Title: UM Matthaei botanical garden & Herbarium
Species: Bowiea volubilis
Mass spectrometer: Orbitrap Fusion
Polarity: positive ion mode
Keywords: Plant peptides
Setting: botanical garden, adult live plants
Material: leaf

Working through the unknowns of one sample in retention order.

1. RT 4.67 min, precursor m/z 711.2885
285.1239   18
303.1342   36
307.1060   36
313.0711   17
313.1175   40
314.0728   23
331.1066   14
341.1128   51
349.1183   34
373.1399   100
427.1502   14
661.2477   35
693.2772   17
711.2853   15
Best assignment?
Neutral losses: H2O to 693.2772. Candidate ion formulas, none certain: C35H43N4O12+ (score 0.09, explains 96%). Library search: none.

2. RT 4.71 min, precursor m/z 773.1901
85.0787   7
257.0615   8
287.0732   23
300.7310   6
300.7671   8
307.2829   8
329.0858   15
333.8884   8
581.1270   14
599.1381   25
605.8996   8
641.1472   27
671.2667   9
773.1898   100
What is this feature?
Best ion formula, uncertain: C34H38NaO19+. Confidence 0.61.
Assigned peaks: 287.0732 C10H16NaO8+; 641.1472 C29H30NaO15+; 773.1898 C34H38NaO19+ (precursor)

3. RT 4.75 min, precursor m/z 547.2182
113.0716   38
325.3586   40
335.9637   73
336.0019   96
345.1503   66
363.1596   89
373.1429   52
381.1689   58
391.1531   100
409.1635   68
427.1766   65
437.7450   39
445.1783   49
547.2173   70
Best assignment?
Best ion formula, uncertain: C28H35O11+. This scan alone may not settle the call.

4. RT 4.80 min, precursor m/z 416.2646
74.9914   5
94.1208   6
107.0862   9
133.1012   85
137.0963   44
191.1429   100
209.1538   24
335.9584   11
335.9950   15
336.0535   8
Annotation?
Likely formula C21H34O7 ([M+NH4]+, ion C21H38NO7+). Confidence 0.72.
Assigned peaks: 107.0862 C8H11+; 133.1012 C10H13+; 137.0963 C9H13O+; 191.1429 C13H19O+; 209.1538 C13H21O2+

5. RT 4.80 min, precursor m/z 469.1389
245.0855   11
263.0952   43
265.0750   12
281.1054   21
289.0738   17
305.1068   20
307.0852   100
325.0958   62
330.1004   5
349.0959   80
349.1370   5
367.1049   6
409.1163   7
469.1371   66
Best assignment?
Neutral losses: C6H10O5 to 307.0852. Candidate ion formulas, none certain: C19H25N4O8S+ (score 0.15, explains 97%). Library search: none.

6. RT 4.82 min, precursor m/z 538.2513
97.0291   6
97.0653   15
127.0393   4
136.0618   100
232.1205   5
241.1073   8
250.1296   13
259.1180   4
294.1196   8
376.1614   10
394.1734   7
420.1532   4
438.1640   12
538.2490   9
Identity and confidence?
By mass alone: 97.0653 C6H9O+, 97.0291 C5H5O2+. No confident formula. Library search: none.

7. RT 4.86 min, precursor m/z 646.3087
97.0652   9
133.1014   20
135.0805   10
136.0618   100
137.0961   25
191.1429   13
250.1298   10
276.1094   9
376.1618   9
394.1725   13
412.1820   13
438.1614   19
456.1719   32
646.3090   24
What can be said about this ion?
Best ion formula, uncertain: C31H44N5O10+. Confidence 0.81.
Assigned peaks: 97.0652 C6H9O+; 133.1014 C10H13+; 135.0805 C9H11O+; 136.0618 C5H6N5+; 137.0961 C9H13O+; 191.1429 C13H19O+; 412.1820 C17H26N5O7+; 438.1614 C18H24N5O8+; 456.1719 C18H26N5O9+; 646.3090 C31H44N5O10+ (precursor)

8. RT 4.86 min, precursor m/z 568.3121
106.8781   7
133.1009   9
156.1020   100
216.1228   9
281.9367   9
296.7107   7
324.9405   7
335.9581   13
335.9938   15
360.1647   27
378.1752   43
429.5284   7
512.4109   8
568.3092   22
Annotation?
Best ion formula, uncertain: C29H46NO10+. Confidence 0.76.
Assigned peaks: 133.1009 C10H13+; 156.1020 C8H14NO2+; 216.1228 C10H18NO4+; 360.1647 C16H26NO8+; 378.1752 C16H28NO9+; 568.3092 C29H46NO10+ (precursor)

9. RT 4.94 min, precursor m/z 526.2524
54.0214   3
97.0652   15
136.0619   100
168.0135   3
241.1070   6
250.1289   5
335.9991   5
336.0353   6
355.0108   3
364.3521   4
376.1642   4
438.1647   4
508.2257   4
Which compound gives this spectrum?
By mass alone: 136.0619 C5H6N5+, 97.0652 C6H9O+. No confident formula. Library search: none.

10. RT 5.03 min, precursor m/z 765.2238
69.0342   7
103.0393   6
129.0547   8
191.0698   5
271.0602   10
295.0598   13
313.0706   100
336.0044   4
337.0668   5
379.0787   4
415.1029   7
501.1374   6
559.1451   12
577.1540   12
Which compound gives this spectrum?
Likely formula C35H40O19 ([M+H]+, ion C35H41O19+). Likely class: Flavonoids. Confidence 0.89.
Assigned peaks: 69.0342 C4H5O+; 103.0393 C4H7O3+; 129.0547 C6H9O3+; 191.0698 C11H11O3+; 271.0602 C15H11O5+; 295.0598 C17H11O5+; 313.0706 C17H13O6+; 415.1029 C21H19O9+; 501.1374 C25H25O11+; 559.1451 C27H27O13+; 577.1540 C27H29O14+

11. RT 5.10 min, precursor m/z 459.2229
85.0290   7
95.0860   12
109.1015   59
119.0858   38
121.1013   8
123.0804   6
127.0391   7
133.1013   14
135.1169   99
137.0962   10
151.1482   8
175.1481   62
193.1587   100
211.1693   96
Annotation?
Tentatively CC1=CC(=O)CC(C)(C)C1CCC(C)OC1OC(COC(=O)CC(=O)O)C(O)C(O)C1O or a related isomer (C22H34O10, [M+H]+). Likely class: Fatty Acyls. Confidence 0.70.
Assigned peaks: 85.0290 C4H5O2+; 95.0860 C7H11+; 109.1015 C8H13+; 119.0858 C9H11+; 121.1013 C9H13+; 123.0804 C8H11O+; 127.0391 C6H7O3+; 133.1013 C10H13+; 135.1169 C10H15+; 137.0962 C9H13O+; 151.1482 C11H19+; 175.1481 C13H19+; 193.1587 C13H21O+; 211.1693 C13H23O2+
Chance of each structure for C22H34O10 [M+H]+: 0.70 CC1=CC(=O)CC(C)(C)C1CCC(C)OC1OC(COC(=O)CC(=O)O)C(O)C(O)C1O; 0.30 none of these

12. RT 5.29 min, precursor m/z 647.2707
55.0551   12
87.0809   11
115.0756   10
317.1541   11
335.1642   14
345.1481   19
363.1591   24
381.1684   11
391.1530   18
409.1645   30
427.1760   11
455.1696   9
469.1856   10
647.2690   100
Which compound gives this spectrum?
Likely formula C33H42O13 ([M+H]+, ion C33H43O13+). Confidence 0.87.
Assigned peaks: 55.0551 C4H7+; 87.0809 C5H11O+; 115.0756 C6H11O2+; 317.1541 C22H21O2+; 335.1642 C22H23O3+; 345.1481 C23H21O3+; 363.1591 C23H23O4+; 381.1684 C23H25O5+; 391.1530 C24H23O5+; 409.1645 C24H25O6+; 427.1760 C24H27O7+; 455.1696 C25H27O8+; 469.1856 C26H29O8+; 647.2690 C33H43O13+ (precursor)

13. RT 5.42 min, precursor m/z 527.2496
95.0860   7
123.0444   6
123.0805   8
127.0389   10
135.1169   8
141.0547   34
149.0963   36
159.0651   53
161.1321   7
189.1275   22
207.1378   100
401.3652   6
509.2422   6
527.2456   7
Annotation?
Best ion formula, uncertain: C26H39O11+. Confidence 0.56.
Assigned peaks: 95.0860 C7H11+; 123.0444 C7H7O2+; 123.0805 C8H11O+; 127.0389 C6H7O3+; 135.1169 C10H15+; 141.0547 C7H9O3+; 149.0963 C10H13O+; 159.0651 C7H11O4+; 161.1321 C12H17+; 189.1275 C13H17O+; 207.1378 C13H19O2+; 527.2456 C26H39O11+ (precursor)

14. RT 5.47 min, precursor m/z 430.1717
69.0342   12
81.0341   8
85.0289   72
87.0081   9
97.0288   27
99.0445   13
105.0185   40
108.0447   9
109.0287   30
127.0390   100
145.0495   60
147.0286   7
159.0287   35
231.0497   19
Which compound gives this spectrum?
Tentatively C=CCc1ccc(OC2OC(COC(=O)CC(=O)O)C(O)C(O)C2O)c(OC)c1 or a related isomer (C19H24O10, [M+NH4]+). Confidence 0.50.
Assigned peaks: 69.0342 C4H5O+; 81.0341 C5H5O+; 85.0289 C4H5O2+; 87.0081 C3H3O3+; 97.0288 C5H5O2+; 99.0445 C5H7O2+; 105.0185 C3H5O4+; 109.0287 C6H5O2+; 127.0390 C6H7O3+; 145.0495 C6H9O4+; 147.0286 C5H7O5+; 159.0287 C6H7O5+; 231.0497 C9H11O7+
Chance of each structure for C19H24O10 [M+NH4]+: 0.26 C=CCc1ccc(OC2OC(COC(=O)CC(=O)O)C(O)C(O)C2O)c(OC)c1; 0.74 none of these

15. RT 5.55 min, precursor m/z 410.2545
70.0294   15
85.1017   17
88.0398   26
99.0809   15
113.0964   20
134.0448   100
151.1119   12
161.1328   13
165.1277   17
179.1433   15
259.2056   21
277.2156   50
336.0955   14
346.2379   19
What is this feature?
Likely formula C22H35NO6 ([M+H]+, ion C22H36NO6+). Likely class: Carboxylic acids and derivatives. Confidence 0.89.
Assigned peaks: 70.0294 C3H4NO+; 85.1017 C6H13+; 88.0398 C3H6NO2+; 99.0809 C6H11O+; 113.0964 C7H13O+; 134.0448 C4H8NO4+; 151.1119 C10H15O+; 161.1328 C12H17+; 165.1277 C11H17O+; 179.1433 C12H19O+; 259.2056 C18H27O+; 277.2156 C18H29O2+; 346.2379 C21H32NO3+ (CH2O2 + H2O lost)

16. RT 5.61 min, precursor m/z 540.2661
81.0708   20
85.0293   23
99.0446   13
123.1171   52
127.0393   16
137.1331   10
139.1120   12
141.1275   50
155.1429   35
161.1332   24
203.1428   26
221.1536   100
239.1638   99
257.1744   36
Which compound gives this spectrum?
Best ion formula, uncertain: C23H42NO13+. Confidence 0.66.
Assigned peaks: 81.0708 C6H9+; 85.0293 C4H5O2+; 99.0446 C5H7O2+; 123.1171 C9H15+; 127.0393 C6H7O3+; 137.1331 C10H17+; 139.1120 C9H15O+; 141.1275 C9H17O+; 155.1429 C10H19O+; 161.1332 C12H17+; 203.1428 C14H19O+; 221.1536 C14H21O2+; 239.1638 C14H23O3+; 257.1744 C14H25O4+

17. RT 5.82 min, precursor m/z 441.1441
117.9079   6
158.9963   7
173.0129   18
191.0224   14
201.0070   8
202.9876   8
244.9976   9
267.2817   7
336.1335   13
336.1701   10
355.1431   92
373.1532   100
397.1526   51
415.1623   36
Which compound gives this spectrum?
Neutral losses: C3H2O3 to 355.1431. Candidate ion formulas, none certain: C18H25N4O7S+ (score 0.21, explains 73%). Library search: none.

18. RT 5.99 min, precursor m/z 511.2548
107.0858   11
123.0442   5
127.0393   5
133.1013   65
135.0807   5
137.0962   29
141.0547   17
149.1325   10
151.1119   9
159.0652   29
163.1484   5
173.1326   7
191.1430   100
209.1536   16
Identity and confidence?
Ion formula C26H39O10+; adduct and structure open. This scan alone may not settle the call. Confidence 0.93.
Assigned peaks: 107.0858 C8H11+; 123.0442 C7H7O2+; 127.0393 C6H7O3+; 133.1013 C10H13+; 135.0807 C9H11O+; 137.0962 C9H13O+; 141.0547 C7H9O3+; 149.1325 C11H17+; 151.1119 C10H15O+; 159.0652 C7H11O4+; 163.1484 C12H19+; 173.1326 C13H17+; 191.1430 C13H19O+; 209.1536 C13H21O2+

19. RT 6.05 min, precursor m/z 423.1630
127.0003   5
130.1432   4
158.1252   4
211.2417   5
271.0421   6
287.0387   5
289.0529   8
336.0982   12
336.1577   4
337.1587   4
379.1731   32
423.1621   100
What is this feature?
Best ion formula, uncertain: C19H28NaO9+. Confidence 0.74.
Assigned peaks: 127.0003 C3H4NaO4+; 271.0421 C9H12NaO8+; 289.0529 C9H14NaO9+; 336.1577 C18H24O6+•; 379.1731 C18H28NaO7+ (CO2 lost); 423.1621 C19H28NaO9+ (precursor)

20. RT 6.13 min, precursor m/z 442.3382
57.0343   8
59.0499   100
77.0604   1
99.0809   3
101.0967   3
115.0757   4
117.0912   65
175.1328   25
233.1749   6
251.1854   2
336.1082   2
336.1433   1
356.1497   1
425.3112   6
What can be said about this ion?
Likely PPG (7), CC(O)COC(C)COC(C)COC(C)COC(C)COC(C)COC(C)CO (C21H44O8, [M+NH4]+). Likely class: Organooxygen compounds. Confidence 0.86.
Assigned peaks: 57.0343 C3H5O+; 59.0499 C3H7O+; 117.0912 C6H13O2+; 175.1328 C9H19O3+; 233.1749 C12H25O4+; 425.3112 C21H45O8+ (NH3 lost)
Chance of each structure for C21H44O8 [M+NH4]+: 0.86 PPG (7), CC(O)COC(C)COC(C)COC(C)COC(C)COC(C)COC(C)CO; 0.03 CC(O)COCC(C)OCC(C)OCC(C)OCC(C)OCC(C)OCC(C)O; 0.11 none of these

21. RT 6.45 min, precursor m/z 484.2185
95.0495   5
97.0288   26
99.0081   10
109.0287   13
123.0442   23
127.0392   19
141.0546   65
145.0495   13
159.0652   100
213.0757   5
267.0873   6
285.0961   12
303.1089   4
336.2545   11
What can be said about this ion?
Best ion formula, uncertain: C23H34NO10+. Confidence 0.69.
Assigned peaks: 95.0495 C6H7O+; 97.0288 C5H5O2+; 99.0081 C4H3O3+; 109.0287 C6H5O2+; 123.0442 C7H7O2+; 127.0392 C6H7O3+; 141.0546 C7H9O3+; 145.0495 C6H9O4+; 159.0652 C7H11O4+; 213.0757 C10H13O5+; 267.0873 C13H15O6+; 285.0961 C13H17O7+

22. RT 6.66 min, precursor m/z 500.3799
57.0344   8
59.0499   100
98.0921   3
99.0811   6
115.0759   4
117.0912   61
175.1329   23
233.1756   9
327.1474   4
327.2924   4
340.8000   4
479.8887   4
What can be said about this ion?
Likely PPG (8), CC(O)COC(C)COC(C)COC(C)COC(C)COC(C)COC(C)COC(C)CO (C24H50O9, [M+NH4]+). Likely class: Organooxygen compounds. Confidence 0.72.
Assigned peaks: 57.0344 C3H5O+; 59.0499 C3H7O+; 99.0811 C6H11O+; 115.0759 C6H11O2+; 117.0912 C6H13O2+; 175.1329 C9H19O3+; 233.1756 C12H25O4+
Chance of each structure for C24H50O9 [M+NH4]+: 0.72 PPG (8), CC(O)COC(C)COC(C)COC(C)COC(C)COC(C)COC(C)COC(C)CO; 0.06 CC(O)COC(C)COC(C)COC(C)COCC(C)OCC(C)OCC(C)OCC(C)O; 0.22 none of these

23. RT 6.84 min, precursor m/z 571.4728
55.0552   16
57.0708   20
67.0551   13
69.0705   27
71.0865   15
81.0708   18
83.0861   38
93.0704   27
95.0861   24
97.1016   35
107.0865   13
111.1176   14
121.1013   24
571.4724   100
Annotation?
Best ion formula, uncertain: C37H63O4+.
Assigned peaks: 55.0552 C4H7+; 57.0708 C4H9+; 67.0551 C5H7+; 69.0705 C5H9+; 71.0865 C5H11+; 81.0708 C6H9+; 83.0861 C6H11+; 93.0704 C7H9+; 95.0861 C7H11+; 97.1016 C7H13+; 107.0865 C8H11+; 111.1176 C8H15+; 121.1013 C9H13+; 571.4724 C37H63O4+ (precursor)

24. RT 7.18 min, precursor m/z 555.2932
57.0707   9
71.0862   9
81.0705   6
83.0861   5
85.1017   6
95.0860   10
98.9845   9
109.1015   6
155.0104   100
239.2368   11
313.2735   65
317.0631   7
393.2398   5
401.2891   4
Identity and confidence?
Likely the lipid LPI 16:0 (C25H49O12P, [M+H-H2O]+). Confidence 0.72.
Assigned peaks: 57.0707 C4H9+; 71.0862 C5H11+; 81.0705 C6H9+; 83.0861 C6H11+; 85.1017 C6H13+; 95.0860 C7H11+; 98.9845 H4O4P+; 109.1015 C8H13+; 155.0104 C3H8O5P+; 239.2368 C16H31O+; 313.2735 C19H37O3+; 317.0631 C9H18O10P+; 393.2398 C19H38O6P+; 401.2891 C22H41O6+

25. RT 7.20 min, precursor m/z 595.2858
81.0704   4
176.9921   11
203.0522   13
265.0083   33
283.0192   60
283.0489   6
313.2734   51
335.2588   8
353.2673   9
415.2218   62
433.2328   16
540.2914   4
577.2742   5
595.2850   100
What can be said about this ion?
Likely the lipid LPI 16:0 (C25H49O12P, [M+Na]+). Confidence 0.83.
Assigned peaks: 81.0704 C6H9+; 176.9921 C3H7NaO5P+; 203.0522 C6H12NaO6+; 265.0083 C6H11NaO8P+; 283.0192 C6H13NaO9P+; 313.2734 C19H37O3+; 335.2588 C21H35O3+; 415.2218 C19H37NaO6P+; 433.2328 C19H39NaO7P+; 577.2742 C25H47NaO11P+ (H2O lost); 595.2850 C25H49NaO12P+ (precursor)

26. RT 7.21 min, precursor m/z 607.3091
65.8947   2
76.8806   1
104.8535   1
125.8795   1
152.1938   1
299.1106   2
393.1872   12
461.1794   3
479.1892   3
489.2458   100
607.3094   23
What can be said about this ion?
Best ion formula, uncertain: C30H48NaO11+. Confidence 0.66.
Assigned peaks: 393.1872 C19H30NaO7+; 489.2458 C25H38NaO8+; 607.3094 C30H48NaO11+ (precursor)

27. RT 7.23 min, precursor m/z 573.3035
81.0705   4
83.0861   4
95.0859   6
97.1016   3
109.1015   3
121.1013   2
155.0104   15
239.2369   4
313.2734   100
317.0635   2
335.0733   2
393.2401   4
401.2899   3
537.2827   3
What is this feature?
A weak lead: LPI 16:0, C25H49O12P, [M+H]+. Another ion of the same compound would help confirm this. Confidence 0.52.
Assigned peaks: 81.0705 C6H9+; 83.0861 C6H11+; 95.0859 C7H11+; 155.0104 C3H8O5P+; 239.2369 C16H31O+; 313.2734 C19H37O3+

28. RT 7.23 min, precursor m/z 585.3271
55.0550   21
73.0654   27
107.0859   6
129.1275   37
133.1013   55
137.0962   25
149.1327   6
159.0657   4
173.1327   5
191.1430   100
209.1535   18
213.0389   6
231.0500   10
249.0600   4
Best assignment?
Candidate ion formulas, none certain: C30H49O11+ (score 0.79, explains 100%). Under C30H49O11+: main product ions: 249.0600 C9H13O8+, 231.0500 C9H11O7+, 213.0389 C9H9O6+, 209.1535 C13H21O2+, 191.1430 C13H19O+, 173.1327 C13H17+, 159.0657 C7H11O4+, 149.1327 C11H17+, 137.0962 C9H13O+, 133.1013 C10H13+, 129.1275 C8H17O+, 107.0859 C8H11+, 73.0654 C4H9O+, 55.0550 C4H7+. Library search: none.

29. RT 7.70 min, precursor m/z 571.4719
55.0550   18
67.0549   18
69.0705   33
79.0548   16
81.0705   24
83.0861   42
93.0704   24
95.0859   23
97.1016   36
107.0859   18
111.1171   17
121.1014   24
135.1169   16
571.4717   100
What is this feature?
Best ion formula, uncertain: C37H63O4+.
Assigned peaks: 55.0550 C4H7+; 67.0549 C5H7+; 69.0705 C5H9+; 79.0548 C6H7+; 81.0705 C6H9+; 83.0861 C6H11+; 93.0704 C7H9+; 95.0859 C7H11+; 97.1016 C7H13+; 107.0859 C8H11+; 111.1171 C8H15+; 121.1014 C9H13+; 135.1169 C10H15+; 571.4717 C37H63O4+ (precursor)
